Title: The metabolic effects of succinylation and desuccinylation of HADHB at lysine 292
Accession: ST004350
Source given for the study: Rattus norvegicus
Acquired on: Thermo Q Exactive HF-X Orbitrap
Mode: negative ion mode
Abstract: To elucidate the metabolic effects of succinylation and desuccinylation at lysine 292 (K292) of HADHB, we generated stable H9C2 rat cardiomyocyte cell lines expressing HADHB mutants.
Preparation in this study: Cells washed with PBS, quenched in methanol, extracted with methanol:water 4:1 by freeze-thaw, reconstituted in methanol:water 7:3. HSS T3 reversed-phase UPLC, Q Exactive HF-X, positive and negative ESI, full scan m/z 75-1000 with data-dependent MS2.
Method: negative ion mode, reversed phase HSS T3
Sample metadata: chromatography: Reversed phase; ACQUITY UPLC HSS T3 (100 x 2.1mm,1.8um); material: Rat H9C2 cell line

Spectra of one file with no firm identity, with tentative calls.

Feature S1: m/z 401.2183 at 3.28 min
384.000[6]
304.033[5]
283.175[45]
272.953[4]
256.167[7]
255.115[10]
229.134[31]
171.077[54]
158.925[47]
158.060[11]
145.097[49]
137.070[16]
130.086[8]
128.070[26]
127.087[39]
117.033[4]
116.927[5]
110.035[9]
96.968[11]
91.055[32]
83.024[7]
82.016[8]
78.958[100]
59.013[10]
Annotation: By mass alone: 171.077 C7H11N2O3-, 145.097 C6H13N2O2-, 127.087 C6H11N2O-, 110.035 C4H4N3O-, 91.055 C7H7-, 83.024 C3H3N2O-, 59.013 C2H3O2-.

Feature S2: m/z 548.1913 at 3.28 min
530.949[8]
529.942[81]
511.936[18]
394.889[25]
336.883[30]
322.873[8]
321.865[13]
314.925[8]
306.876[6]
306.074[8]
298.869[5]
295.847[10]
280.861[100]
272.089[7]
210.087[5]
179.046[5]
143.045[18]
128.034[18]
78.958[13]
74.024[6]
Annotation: By mass alone: 143.045 C5H7N2O3-, 128.034 C5H6NO3-, 74.024 C2H4NO2-.

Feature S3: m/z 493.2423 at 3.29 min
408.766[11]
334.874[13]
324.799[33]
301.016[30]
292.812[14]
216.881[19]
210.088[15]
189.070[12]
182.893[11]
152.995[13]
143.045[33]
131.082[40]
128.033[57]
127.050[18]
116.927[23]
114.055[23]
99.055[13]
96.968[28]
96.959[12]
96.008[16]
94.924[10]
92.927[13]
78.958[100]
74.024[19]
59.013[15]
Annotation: By mass alone: 143.045 C5H7N2O3-, 131.082 C5H11N2O2-, 127.050 C5H7N2O2-, 114.055 C5H8NO2-, 99.055 C4H7N2O-, 96.008 C4H2NO2-, 74.024 C2H4NO2-, 59.013 C2H3O2-. Possible markers: 74.024 (glycinate).

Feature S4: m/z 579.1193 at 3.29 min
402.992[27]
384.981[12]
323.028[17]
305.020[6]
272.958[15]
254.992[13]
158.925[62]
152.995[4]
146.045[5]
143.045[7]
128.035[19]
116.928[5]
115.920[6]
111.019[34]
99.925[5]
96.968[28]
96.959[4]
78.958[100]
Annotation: By mass alone: 143.045 C5H7N2O3-, 128.035 C5H6NO3-, 111.019 C4H3N2O2-.

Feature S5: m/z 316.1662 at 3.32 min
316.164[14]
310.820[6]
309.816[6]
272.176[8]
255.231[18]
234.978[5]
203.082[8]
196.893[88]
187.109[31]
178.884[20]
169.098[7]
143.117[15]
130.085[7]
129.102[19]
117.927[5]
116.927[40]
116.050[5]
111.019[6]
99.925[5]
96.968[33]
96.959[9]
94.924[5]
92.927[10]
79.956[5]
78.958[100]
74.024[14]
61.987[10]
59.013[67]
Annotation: Tentative composition C17H22N3O3-. Some main peaks are unassigned, so the spectrum may be mixed.

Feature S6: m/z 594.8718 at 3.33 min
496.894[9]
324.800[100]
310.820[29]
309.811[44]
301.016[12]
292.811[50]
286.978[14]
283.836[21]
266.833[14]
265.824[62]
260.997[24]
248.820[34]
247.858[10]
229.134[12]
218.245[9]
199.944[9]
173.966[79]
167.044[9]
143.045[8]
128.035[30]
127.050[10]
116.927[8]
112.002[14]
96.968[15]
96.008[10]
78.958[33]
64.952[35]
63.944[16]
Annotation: Likely inorganic or metal-containing ion. (p = 0.80)

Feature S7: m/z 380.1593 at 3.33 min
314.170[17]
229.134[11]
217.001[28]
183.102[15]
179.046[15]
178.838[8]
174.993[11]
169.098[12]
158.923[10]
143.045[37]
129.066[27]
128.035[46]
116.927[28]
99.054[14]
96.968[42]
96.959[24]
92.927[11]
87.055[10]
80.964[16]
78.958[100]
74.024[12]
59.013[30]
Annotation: By mass alone: 143.045 C5H7N2O3-, 129.066 C5H9N2O2-, 87.055 C3H7N2O-, 74.024 C2H4NO2-, 59.013 C2H3O2-.

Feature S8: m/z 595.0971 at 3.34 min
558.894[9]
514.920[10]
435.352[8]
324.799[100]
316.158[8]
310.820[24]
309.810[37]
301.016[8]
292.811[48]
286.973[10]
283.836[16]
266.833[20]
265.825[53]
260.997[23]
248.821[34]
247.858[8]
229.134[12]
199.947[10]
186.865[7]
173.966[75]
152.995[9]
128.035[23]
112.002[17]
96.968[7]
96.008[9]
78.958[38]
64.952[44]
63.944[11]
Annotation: Likely inorganic or metal-containing ion. (p = 0.65)

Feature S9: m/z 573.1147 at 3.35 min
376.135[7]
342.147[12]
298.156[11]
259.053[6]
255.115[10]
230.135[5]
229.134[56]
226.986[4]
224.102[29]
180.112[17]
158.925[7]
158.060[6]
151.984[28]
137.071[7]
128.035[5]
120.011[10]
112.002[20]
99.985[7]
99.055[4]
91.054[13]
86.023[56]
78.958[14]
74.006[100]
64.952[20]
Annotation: By mass alone: 137.071 C7H9N2O-, 91.054 C7H7-, 86.023 C3H4NO2-.

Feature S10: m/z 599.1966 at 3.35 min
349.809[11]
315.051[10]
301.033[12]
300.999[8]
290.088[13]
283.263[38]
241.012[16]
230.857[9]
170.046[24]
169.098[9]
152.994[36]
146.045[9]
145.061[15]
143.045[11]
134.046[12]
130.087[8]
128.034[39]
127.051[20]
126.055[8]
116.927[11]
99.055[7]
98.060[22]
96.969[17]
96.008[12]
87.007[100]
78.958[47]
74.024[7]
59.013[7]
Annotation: By mass alone: 146.045 C5H8NO4-, 145.061 C5H9N2O3-, 143.045 C5H7N2O3-, 130.087 C6H12NO2-, 128.034 C5H6NO3-, 99.055 C4H7N2O-, 96.008 C4H2NO2-, 74.024 C2H4NO2-, 59.013 C2H3O2-.

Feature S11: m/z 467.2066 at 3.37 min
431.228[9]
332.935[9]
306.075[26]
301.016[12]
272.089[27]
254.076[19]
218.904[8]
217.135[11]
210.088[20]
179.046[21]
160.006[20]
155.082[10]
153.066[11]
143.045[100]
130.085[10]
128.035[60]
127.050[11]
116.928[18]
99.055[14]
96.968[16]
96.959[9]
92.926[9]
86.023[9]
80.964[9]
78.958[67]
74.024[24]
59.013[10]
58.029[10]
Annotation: Likely formula C22H32N4O5 ([M+Cl]-, ion C22H32ClN4O5-). Another ion of the same compound would help confirm this. (p = 0.89).
Peak assignments: m/z 58.029 C2H4NO-; m/z 59.013 C2H3O2-; m/z 74.024 C2H4NO2-; m/z 78.958 CClO2-; m/z 86.023 C3H4NO2-; m/z 96.968 CH2ClO3-; m/z 99.055 C4H7N2O-; m/z 127.050 C5H7N2O2-; m/z 128.035 C5H6NO3-; m/z 130.085 C6H12NO2-; m/z 143.045 C5H7N2O3-; m/z 153.066 C7H9N2O2-; m/z 155.082 C7H11N2O2-; m/z 210.088 C9H12N3O3-; m/z 217.135 C12H22ClO-; m/z 254.076 C10H12N3O5-; m/z 272.089 C13H12N4O3-•; m/z 306.075 C15H15ClN2O3-•; m/z 431.228 C22H31N4O5- (HCl lost)

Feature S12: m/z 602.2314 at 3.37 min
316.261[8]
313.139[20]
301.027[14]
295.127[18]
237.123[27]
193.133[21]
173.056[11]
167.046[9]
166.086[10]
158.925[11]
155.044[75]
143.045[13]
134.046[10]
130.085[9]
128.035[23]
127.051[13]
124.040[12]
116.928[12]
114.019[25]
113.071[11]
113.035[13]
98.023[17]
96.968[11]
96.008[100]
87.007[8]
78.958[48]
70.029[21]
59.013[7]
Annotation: By mass alone: 143.045 C5H7N2O3-, 128.035 C5H6NO3-, 114.019 C4H4NO3-, 113.071 C5H9N2O-, 113.035 C4H5N2O2-, 87.007 C3H3O3-, 70.029 C3H4NO-, 59.013 C2H3O2-.

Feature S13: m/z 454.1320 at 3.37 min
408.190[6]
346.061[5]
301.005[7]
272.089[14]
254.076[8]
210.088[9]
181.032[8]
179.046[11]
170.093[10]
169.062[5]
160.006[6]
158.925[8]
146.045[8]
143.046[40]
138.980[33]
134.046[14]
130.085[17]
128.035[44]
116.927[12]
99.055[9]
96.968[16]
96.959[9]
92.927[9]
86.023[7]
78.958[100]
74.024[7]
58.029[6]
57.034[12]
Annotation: By mass alone: 146.045 C5H8NO4-, 143.046 C5H7N2O3-, 128.035 C5H6NO3-, 99.055 C4H7N2O-, 86.023 C3H4NO2-, 74.024 C2H4NO2-, 57.034 C3H5O-.

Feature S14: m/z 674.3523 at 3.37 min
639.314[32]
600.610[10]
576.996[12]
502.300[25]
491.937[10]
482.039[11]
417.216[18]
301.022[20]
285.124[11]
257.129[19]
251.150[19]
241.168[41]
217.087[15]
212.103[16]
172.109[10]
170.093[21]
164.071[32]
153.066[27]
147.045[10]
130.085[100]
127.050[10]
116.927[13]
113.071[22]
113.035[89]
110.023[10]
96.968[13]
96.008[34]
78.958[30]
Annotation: By mass alone: 153.066 C7H9N2O2-, 127.050 C5H7N2O2-, 113.071 C5H9N2O-, 113.035 C4H5N2O2-, 110.023 C5H4NO2-, 96.008 C4H2NO2-.

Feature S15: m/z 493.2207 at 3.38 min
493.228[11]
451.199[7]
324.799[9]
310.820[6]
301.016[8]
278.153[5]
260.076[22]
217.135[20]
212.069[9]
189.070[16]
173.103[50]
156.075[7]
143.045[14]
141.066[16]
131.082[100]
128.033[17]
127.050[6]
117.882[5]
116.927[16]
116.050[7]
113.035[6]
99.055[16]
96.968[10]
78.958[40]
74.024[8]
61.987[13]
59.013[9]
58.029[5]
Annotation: By mass alone: 173.103 C6H13N4O2-, 143.045 C5H7N2O3-, 141.066 C6H9N2O2-, 131.082 C5H11N2O2-, 127.050 C5H7N2O2-, 116.050 C8H6N-, 113.035 C4H5N2O2-, 99.055 C4H7N2O-, 74.024 C2H4NO2-, 59.013 C2H3O2-.

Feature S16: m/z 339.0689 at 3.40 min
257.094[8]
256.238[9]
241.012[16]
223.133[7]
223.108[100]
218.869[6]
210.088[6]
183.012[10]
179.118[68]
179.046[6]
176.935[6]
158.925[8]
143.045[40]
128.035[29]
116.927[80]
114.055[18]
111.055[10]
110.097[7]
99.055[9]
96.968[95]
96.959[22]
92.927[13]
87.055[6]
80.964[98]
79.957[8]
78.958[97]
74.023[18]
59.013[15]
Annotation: By mass alone: 143.045 C5H7N2O3-, 128.035 C5H6NO3-, 114.055 C5H8NO2-, 111.055 C5H7N2O-, 110.097 C7H12N-, 99.055 C4H7N2O-, 87.055 C3H7N2O-, 59.013 C2H3O2-.

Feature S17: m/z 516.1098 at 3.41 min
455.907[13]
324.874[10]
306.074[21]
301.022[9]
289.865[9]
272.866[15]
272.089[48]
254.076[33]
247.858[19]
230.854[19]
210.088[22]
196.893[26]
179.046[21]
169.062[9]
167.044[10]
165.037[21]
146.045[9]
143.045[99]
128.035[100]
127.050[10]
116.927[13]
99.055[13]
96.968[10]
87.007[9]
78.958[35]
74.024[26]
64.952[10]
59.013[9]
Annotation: By mass alone: 146.045 C5H8NO4-, 143.045 C5H7N2O3-, 128.035 C5H6NO3-, 127.050 C5H7N2O2-, 99.055 C4H7N2O-, 87.007 C3H3O3-, 74.024 C2H4NO2-, 59.013 C2H3O2-. Possible markers: 74.024 (glycinate). Formula candidates: C19H22N3O14- (55% of fragment height).

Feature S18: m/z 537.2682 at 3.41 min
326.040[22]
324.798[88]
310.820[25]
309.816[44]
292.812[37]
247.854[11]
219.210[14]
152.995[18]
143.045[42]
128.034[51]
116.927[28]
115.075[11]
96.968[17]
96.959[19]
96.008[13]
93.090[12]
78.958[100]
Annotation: By mass alone: 143.045 C5H7N2O3-, 128.034 C5H6NO3-, 96.008 C4H2NO2-.

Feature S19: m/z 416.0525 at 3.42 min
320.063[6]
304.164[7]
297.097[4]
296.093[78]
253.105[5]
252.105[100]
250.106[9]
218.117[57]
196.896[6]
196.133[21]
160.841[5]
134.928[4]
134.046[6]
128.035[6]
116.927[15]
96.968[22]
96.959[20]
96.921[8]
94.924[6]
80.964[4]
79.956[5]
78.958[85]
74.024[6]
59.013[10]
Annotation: By mass alone: 128.035 C5H6NO3-, 74.024 C2H4NO2-, 59.013 C2H3O2-.
